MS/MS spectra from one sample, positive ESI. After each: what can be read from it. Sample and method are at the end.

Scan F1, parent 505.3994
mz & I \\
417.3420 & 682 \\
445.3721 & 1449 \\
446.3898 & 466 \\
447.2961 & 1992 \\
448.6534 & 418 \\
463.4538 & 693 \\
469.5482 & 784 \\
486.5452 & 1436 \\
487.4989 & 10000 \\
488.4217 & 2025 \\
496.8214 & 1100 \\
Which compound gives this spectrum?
Tentative composition C30H53N2O4+. A better scan would help confirm this. Observed at 4107 s.

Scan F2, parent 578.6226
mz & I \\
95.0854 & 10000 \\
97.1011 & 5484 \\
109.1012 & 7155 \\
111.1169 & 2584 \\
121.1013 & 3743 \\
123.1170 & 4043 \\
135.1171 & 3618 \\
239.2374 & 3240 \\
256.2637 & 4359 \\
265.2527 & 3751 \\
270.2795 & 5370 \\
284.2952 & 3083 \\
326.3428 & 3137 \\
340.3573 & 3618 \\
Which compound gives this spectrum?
Assigned ions: 270.2795 C17H36NO+, 256.2637 C16H34NO+, 123.1170 C9H15+, 109.1012 C8H13+, 97.1011 C7H13+, 95.0854 C7H11+. C39H80NO+; most likely C39H79NO as [M+H]+. No structure assigned. Observed at 4064 s.
Chance of each structure for C39H79NO [M+H]+: nonatriacontanamide, CCCCCCCCCCCCCCCCCCCCCCCCCCCCCCCCCCCCCCC(N)=O 0.18 | not listed 0.82

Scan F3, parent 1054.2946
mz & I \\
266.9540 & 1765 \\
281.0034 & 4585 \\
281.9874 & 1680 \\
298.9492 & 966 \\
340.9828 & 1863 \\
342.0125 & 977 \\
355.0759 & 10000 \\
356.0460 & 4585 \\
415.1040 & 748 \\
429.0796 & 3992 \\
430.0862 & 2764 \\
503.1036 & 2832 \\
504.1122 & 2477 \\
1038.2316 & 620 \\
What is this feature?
Reads as siloxane background ion. A better scan would help confirm this. Observed at 4093 s.

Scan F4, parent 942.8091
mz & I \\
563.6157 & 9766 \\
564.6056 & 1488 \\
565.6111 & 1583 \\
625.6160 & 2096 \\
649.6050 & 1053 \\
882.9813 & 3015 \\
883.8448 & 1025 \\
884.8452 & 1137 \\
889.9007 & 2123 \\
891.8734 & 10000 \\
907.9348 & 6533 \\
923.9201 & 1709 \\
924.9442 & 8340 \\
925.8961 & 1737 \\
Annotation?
Main product ions: 564.6056 C38H78NO+, 563.6157 C39H79O+. Tentative composition C59H108NO7+. Some main peaks are unassigned, so the spectrum may be mixed. Observed at 4068 s.

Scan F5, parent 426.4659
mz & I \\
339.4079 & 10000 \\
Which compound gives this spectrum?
Composition C28H60NO+; not identified further. A better scan would help confirm this. Some main peaks are unassigned, so the spectrum may be mixed. Observed at 4096 s.

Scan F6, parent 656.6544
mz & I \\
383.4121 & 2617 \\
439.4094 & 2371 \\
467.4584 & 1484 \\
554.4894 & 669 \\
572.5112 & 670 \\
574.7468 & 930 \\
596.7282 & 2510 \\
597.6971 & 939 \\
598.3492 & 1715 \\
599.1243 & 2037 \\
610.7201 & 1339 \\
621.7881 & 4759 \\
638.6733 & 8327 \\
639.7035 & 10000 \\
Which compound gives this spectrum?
Tentative composition C41H86NO4+. A better scan would help confirm this. Observed at 4103 s.

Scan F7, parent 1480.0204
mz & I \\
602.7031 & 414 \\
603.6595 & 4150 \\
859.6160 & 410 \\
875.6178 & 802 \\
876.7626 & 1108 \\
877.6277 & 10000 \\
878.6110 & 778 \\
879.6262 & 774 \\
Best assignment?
Tentative composition C81H150NaO17P2+. A better scan would help confirm this. Some main peaks are unassigned, so the spectrum may be mixed. Observed at 4069 s.

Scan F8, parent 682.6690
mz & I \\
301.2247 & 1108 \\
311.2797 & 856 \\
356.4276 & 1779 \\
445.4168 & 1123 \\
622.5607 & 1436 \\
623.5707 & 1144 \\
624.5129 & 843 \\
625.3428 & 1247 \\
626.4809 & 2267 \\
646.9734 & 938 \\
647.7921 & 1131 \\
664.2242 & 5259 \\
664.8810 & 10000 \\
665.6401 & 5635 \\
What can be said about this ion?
Tentative composition C43H88NO4+. Observed at 4088 s.

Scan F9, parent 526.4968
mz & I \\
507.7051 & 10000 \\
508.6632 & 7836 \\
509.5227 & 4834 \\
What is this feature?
Reads as inorganic or metal-containing ion. A better scan would help confirm this. Observed at 4085 s.

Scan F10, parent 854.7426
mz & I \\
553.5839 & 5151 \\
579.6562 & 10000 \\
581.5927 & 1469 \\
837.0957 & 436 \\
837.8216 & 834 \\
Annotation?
Composition C51H100NO8+; not identified further. A better scan would help confirm this. Observed at 4085 s.

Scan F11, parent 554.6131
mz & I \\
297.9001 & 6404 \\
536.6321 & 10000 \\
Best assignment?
Reads as inorganic or metal-containing ion. Observed at 4051 s.

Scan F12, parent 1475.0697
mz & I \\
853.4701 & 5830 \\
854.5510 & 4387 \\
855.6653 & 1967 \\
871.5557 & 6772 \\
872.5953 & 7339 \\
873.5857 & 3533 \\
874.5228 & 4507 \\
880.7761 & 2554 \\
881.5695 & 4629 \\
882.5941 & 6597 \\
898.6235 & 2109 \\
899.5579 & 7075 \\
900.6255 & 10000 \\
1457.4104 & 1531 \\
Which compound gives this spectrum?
Tentative composition C81H154NO17P2+. A better scan would help confirm this. Some main peaks are unassigned, so the spectrum may be mixed. Observed at 4067 s.

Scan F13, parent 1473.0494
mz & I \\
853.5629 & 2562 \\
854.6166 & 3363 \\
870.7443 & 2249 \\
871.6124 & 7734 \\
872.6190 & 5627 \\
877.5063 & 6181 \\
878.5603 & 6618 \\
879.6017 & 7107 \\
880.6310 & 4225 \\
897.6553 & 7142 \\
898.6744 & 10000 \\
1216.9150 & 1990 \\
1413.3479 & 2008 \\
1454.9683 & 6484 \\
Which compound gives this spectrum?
Tentative composition C81H152NO17P2+. Some main peaks are unassigned, so the spectrum may be mixed. Observed at 4104 s.

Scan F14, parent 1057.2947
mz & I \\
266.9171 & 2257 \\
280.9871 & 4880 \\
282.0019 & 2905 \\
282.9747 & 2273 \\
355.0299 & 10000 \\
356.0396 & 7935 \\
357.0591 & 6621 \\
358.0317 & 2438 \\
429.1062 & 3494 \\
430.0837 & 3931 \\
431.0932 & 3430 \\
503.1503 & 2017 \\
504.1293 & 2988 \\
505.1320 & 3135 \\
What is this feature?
Reads as siloxane background ion. A better scan would help confirm this. Observed at 4098 s.

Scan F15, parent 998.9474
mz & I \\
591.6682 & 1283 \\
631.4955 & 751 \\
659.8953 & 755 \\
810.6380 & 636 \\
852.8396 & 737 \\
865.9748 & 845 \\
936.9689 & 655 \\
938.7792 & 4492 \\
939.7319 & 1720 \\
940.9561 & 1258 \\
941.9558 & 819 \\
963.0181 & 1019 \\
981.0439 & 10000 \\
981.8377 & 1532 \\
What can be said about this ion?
Tentative composition C65H124NO5+. A better scan would help confirm this. Observed at 4079 s.

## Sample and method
Organism or sample type: Homo sapiens
Acquired on: LTQ Orbitrap Velos
Sample metadata: material: Calu-3 2B4 cells; method: lipidomics, positive mode; treatment: mock infection; time: 0 hours
Title: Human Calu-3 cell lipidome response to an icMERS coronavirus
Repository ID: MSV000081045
